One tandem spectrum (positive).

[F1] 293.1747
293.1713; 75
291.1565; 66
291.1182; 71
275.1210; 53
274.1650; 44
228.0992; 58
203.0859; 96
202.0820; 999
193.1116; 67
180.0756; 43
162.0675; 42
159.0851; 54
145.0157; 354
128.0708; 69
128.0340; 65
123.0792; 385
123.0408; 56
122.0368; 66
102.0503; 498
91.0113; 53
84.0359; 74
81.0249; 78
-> By mass alone: 128.0708 C6H10NO2+. No confident formula. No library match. Retention 2.2 min.

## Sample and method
Organism or sample type: Pseudo-nitzschia multistriata
Instrument: impact HD
Preparation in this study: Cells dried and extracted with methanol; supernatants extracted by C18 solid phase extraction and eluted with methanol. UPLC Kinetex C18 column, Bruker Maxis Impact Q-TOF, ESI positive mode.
Extract: methanol; C18 solid phase extraction
Material: culture supernatant (exometabolome)
Dataset: Pseudo-nitzschia multistriata
